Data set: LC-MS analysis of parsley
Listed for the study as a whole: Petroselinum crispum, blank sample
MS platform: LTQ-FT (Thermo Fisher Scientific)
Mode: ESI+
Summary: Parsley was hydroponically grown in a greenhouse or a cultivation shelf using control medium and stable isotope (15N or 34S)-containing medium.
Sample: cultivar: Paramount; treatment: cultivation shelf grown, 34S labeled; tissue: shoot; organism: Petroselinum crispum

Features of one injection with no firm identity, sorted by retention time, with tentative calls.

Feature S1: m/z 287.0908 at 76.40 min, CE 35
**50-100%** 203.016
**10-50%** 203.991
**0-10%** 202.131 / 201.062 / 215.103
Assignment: Ion formula probably C16H15O5+. A better scan would help confirm this. Some main peaks are unassigned, so the spectrum may be mixed.

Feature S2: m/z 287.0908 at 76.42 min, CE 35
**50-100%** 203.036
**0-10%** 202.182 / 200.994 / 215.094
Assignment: Ion formula probably C16H15O5+. A better scan would help confirm this.

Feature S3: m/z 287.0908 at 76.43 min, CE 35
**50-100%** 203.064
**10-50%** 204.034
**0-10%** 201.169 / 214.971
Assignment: Ion formula probably C16H15O5+. A better scan would help confirm this. Some main peaks are unassigned, so the spectrum may be mixed.

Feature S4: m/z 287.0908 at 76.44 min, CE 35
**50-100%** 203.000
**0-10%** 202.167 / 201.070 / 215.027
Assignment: Ion formula probably C16H15O5+. A better scan would help confirm this. Some main peaks are unassigned, so the spectrum may be mixed.

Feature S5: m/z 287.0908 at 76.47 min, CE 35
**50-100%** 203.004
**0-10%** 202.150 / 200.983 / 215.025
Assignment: Ion formula probably C16H15O5+. A better scan would help confirm this. Some main peaks are unassigned, so the spectrum may be mixed.

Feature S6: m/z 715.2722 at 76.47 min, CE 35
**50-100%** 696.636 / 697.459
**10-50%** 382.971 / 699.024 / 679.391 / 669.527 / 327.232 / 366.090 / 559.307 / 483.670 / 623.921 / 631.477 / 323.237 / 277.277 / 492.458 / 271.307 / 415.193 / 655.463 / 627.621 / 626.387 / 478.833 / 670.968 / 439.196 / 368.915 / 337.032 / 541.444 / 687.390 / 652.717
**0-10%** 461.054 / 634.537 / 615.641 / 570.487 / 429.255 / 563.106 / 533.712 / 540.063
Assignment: Ion formula probably C38H44NaO12+. Some main peaks are unassigned, so the spectrum may be mixed.

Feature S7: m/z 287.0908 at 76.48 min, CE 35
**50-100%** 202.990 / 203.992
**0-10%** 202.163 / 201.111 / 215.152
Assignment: Ion formula probably C16H15O5+. A better scan would help confirm this. Some main peaks are unassigned, so the spectrum may be mixed.

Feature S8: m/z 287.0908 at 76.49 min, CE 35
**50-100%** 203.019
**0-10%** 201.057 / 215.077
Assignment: Ion formula probably C16H15O5+. A better scan would help confirm this. Some main peaks are unassigned, so the spectrum may be mixed.

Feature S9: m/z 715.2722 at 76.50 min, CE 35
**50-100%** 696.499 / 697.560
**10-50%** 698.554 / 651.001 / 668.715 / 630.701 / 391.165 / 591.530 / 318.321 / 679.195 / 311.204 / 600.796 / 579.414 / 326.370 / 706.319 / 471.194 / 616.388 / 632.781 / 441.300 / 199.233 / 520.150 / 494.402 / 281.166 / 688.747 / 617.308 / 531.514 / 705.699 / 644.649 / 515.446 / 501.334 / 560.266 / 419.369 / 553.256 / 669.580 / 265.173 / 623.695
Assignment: Ion formula probably C38H44NaO12+. Some main peaks are unassigned, so the spectrum may be mixed.

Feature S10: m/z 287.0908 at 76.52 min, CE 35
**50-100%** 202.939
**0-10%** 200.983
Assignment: Ion formula probably C16H15O5+. A better scan would help confirm this. Some main peaks are unassigned, so the spectrum may be mixed.

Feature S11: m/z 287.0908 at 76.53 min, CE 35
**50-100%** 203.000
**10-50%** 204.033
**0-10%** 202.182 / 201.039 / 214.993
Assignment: Ion formula probably C16H15O5+. A better scan would help confirm this.

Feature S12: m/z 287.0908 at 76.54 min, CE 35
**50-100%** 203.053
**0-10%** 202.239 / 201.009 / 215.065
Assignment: Ion formula probably C16H15O5+. A better scan would help confirm this. Some main peaks are unassigned, so the spectrum may be mixed.

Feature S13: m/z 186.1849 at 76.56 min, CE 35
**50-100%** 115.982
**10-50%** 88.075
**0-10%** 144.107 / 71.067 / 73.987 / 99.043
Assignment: Ion formula probably C11H24NO+. A better scan would help confirm this. Some main peaks are unassigned, so the spectrum may be mixed.

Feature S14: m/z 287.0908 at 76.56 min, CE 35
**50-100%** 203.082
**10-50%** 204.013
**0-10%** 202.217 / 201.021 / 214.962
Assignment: Ion formula probably C16H15O5+. A better scan would help confirm this. Some main peaks are unassigned, so the spectrum may be mixed.

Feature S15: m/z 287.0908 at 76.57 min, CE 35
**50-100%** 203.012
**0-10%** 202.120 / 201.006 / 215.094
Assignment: Ion formula probably C16H15O5+. A better scan would help confirm this. Estimated probability 0.83.

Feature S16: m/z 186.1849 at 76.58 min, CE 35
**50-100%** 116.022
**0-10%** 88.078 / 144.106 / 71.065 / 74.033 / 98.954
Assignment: Ion formula probably C11H24NO+. A better scan would help confirm this. Some main peaks are unassigned, so the spectrum may be mixed.
